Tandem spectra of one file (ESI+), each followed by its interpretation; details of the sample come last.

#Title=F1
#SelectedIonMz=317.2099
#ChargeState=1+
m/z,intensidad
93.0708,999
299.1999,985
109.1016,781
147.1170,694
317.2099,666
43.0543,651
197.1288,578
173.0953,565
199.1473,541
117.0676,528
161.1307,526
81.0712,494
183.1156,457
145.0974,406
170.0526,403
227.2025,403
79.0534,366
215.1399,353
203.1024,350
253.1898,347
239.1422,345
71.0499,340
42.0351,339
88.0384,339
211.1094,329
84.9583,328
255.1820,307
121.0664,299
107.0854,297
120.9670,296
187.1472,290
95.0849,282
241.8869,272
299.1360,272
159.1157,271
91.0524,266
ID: Tentative composition C20H29O3+.

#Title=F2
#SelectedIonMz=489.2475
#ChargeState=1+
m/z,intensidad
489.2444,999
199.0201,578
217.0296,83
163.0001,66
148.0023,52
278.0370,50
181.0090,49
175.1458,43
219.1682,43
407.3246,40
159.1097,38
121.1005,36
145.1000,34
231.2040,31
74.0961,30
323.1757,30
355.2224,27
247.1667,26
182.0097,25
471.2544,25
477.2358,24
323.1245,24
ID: By mass alone: 121.1005 C9H13+, 74.0961 C4H12N+.

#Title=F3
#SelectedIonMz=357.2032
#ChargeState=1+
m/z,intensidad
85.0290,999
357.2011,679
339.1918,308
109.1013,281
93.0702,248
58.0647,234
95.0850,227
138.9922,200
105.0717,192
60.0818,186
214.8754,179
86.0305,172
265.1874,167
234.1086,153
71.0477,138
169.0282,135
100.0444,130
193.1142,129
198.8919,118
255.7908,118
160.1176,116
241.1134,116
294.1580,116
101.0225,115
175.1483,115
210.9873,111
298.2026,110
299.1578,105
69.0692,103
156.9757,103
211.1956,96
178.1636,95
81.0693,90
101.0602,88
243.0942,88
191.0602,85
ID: Likely formula C20H30O4 ([M+Na]+, ion C20H30NaO4+).

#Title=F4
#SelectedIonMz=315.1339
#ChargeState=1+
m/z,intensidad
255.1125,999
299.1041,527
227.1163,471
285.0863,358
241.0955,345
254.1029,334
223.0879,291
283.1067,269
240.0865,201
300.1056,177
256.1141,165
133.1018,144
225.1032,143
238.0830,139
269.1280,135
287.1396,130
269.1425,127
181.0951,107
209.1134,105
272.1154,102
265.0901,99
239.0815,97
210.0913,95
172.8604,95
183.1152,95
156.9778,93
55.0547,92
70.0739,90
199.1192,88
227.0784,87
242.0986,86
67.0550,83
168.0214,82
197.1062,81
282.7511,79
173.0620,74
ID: Likely formula C17H18N2O4 ([M+H]+, ion C17H19N2O4+).

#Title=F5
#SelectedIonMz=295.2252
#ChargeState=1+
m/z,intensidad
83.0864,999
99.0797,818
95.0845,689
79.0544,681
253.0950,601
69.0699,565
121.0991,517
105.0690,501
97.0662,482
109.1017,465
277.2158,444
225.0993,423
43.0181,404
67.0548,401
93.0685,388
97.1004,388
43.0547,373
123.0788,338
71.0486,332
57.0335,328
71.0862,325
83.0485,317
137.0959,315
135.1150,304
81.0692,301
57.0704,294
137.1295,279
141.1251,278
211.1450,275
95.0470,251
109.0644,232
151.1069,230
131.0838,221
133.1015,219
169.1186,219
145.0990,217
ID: Tentative composition C18H31O3+. (p = 0.87).
Fragment ions: 43.0181 C2H3O+; 43.0547 C3H7+; 57.0335 C3H5O+; 57.0704 C4H9+; 67.0548 C5H7+; 69.0699 C5H9+; 71.0486 C4H7O+; 71.0862 C5H11+; 79.0544 C6H7+; 81.0692 C6H9+; 83.0485 C5H7O+; 95.0845 C7H11+; 97.1004 C7H13+; 99.0797 C6H11O+; 105.0690 C8H9+; 109.0644 C7H9O+; 109.1017 C8H13+; 133.1015 C10H13+; 137.0959 C9H13O+; 277.2158 C18H29O2+ loss of H2O

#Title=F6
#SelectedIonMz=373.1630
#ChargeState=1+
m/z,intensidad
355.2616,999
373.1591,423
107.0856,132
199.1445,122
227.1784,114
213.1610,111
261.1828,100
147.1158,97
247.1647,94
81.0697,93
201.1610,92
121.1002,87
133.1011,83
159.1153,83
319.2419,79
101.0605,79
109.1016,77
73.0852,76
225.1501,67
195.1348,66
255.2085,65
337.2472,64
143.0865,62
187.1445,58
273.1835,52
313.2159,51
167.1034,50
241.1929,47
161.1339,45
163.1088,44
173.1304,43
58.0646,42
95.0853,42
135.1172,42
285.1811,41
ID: By mass alone: 133.1011 C10H13+, 121.1002 C9H13+, 109.1016 C8H13+, 107.0856 C8H11+, 81.0697 C6H9+.

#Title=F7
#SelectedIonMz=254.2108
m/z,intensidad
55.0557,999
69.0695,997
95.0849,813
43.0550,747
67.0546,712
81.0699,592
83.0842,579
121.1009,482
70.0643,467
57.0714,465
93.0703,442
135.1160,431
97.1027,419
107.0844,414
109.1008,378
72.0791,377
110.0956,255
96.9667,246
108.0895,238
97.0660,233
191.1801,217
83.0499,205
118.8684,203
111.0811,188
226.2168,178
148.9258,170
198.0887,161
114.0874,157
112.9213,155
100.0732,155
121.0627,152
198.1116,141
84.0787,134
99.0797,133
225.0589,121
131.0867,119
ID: Ion formula C15H28NO2+; adduct and structure open. (p = 0.99).
Fragment ions: 43.0550 C3H7+; 67.0546 C5H7+; 69.0695 C5H9+; 70.0643 C4H8N+; 81.0699 C6H9+; 83.0499 C5H7O+; 93.0703 C7H9+; 95.0849 C7H11+; 99.0797 C6H11O+; 107.0844 C8H11+; 109.1008 C8H13+; 110.0956 C7H12N+; 111.0811 C7H11O+; 121.1009 C9H13+; 135.1160 C10H15+; 226.2168 C14H28NO+ loss of CO

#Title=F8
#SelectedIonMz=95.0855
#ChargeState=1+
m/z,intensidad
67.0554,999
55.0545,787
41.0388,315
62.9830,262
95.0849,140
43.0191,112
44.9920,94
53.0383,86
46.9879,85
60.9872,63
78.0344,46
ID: Ion formula C7H11+; adduct and structure open. Possibly formed in the source.

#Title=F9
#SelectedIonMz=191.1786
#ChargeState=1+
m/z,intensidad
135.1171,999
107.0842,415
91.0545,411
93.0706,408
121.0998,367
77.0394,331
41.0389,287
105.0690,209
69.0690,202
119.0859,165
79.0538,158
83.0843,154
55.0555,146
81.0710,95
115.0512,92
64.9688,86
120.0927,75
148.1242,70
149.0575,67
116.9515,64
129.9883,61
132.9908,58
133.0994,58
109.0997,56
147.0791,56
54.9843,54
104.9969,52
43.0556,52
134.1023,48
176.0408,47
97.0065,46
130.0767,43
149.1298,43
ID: Tentative composition C14H23+. Another ion of the same compound would help confirm this. (p = 0.90).
Fragment ions: 41.0389 C3H5+; 69.0690 C5H9+; 79.0538 C6H7+; 91.0545 C7H7+; 93.0706 C7H9+ loss of C7H14; 105.0690 C8H9+ loss of C6H14; 119.0859 C9H11+ loss of C5H12; 135.1171 C10H15+ loss of C4H8

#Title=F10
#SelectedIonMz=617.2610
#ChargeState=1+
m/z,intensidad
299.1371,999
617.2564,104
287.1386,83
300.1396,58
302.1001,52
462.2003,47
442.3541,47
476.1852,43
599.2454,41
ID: Likely formula C33H36N4O8 ([M+H]+, ion C33H37N4O8+). (p = 0.90).
Possible structures for C33H36N4O8 [M+H]+ (probability): C=CC1=C(C)C(=Cc2[nH]c(Cc3[nH]c(C=C4NC(=O)C(C)C4=CC(=O)O)c(C)c3CCC(=O)O)c(CCC(=O)O)c2C)NC1=O (in silico) 0.06; CC(=O)c1c(O)[nH]c(C=C2N=C(CC3=NC(=Cc4[nH]c(O)c(C(C)=O)c4C)C(C)=C3CCC(=O)O)C(CCC(=O)O)=C2C)c1C 0.05; C=CC1=C(C)C(=O)NC1=Cc1[nH]c(Cc2[nH]c(C=C3NC(=O)C(CC(=O)O)=C3C)c(C)c2CCC(=O)O)c(CCC(=O)O)c1C (in silico) 0.03; something else 0.86
Fragment ions: 287.1386 C16H19N2O3+; 299.1371 C17H19N2O3+; 462.2003 C26H28N3O5+; 476.1852 C31H26NO4+; 617.2564 precursor

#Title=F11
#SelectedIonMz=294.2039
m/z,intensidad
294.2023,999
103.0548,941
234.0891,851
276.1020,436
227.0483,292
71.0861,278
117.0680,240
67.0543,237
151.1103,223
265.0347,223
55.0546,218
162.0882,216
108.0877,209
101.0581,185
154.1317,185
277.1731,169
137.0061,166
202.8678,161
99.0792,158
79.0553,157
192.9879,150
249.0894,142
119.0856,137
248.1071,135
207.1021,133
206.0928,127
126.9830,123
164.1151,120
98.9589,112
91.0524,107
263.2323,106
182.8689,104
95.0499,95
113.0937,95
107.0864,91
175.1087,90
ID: By mass alone: 67.0543 C5H7+, 55.0546 C4H7+.

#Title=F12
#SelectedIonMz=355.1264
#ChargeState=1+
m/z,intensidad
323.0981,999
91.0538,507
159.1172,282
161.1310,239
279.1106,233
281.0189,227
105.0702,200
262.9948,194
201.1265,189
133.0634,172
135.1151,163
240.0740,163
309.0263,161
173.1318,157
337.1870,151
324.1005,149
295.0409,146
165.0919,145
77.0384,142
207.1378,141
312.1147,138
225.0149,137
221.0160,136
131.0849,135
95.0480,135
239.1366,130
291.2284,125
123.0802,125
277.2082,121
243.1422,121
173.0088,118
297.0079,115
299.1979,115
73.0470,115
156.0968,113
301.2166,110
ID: By mass alone: 173.1318 C13H17+, 131.0849 C10H11+, 123.0802 C8H11O+, 105.0702 C8H9+, 91.0538 C7H7+, 77.0384 C6H5+.

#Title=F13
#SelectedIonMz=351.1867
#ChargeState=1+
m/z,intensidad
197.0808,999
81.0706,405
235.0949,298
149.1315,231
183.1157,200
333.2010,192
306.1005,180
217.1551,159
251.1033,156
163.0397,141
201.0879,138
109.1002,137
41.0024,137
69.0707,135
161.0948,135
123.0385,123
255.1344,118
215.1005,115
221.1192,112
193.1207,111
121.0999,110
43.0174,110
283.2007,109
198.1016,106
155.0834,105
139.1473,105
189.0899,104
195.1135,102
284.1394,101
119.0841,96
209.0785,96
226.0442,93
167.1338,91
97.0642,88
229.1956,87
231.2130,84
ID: By mass alone: 149.1315 C11H17+, 139.1473 C10H19+, 43.0174 C2H3O+, 41.0024 C2HO+.

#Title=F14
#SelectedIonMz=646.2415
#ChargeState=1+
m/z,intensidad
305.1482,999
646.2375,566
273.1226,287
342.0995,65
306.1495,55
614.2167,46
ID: Candidate ion formulas, none certain: C31H40N3O10S+ (100% of fragment height).

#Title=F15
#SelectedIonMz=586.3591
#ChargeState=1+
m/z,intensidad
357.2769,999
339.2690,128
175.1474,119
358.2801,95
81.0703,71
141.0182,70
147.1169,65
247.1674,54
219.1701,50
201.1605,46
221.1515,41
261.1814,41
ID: [M+NH4]+ of C30H48O10; a weak lead is chenodeoxycholoyl-24-O-(beta-glucuronate), CC(CCC(=O)OC1OC(C(=O)O)C(O)C(O)C1O)C1CCC2C3C(O)CC4CC(O)CCC4(C)C3CCC12C or something close to it. Class: Steroids and steroid derivatives. (p = 0.52).
Possible structures for C30H48O10 [M+NH4]+ (probability): chenodeoxycholoyl-24-O-(beta-glucuronate), CC(CCC(=O)OC1OC(C(=O)O)C(O)C(O)C1O)C1CCC2C3C(O)CC4CC(O)CCC4(C)C3CCC12C 0.23; hyodeoxycholate 6-O-(beta-glucuronate), CC(CCC(=O)O)C1CCC2C3CC(OC4OC(C(=O)O)C(O)C(O)C4O)C4CC(O)CCC4(C)C3CCC12C 0.09; CC(CCC(=O)O)C1CCC2C3C(O)CC4CC(OC5OC(C(=O)O)C(O)C(O)C5O)CCC4(C)C3CCC12C 0.07; deoxycholic acid 3-glucuronide, CC(CCC(=O)O)C1CCC2C3CCC4CC(OC5OC(C(=O)O)C(O)C(O)C5O)CCC4(C)C3CC(O)C12C 0.05; deoxycholoyl-24-O-(beta-glucuronate), CC(CCC(=O)OC1OC(C(=O)O)C(O)C(O)C1O)C1CCC2C3CCC4CC(O)CCC4(C)C3CC(O)C12C 0.04; something else 0.52
Fragment ions: 81.0703 C6H9+; 141.0182 C6H5O4+; 147.1169 C11H15+; 175.1474 C13H19+; 357.2769 C24H37O2+

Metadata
Organism: Homo sapiens
Mass spectrometer: 6545 Q-TOF LC/MS
Study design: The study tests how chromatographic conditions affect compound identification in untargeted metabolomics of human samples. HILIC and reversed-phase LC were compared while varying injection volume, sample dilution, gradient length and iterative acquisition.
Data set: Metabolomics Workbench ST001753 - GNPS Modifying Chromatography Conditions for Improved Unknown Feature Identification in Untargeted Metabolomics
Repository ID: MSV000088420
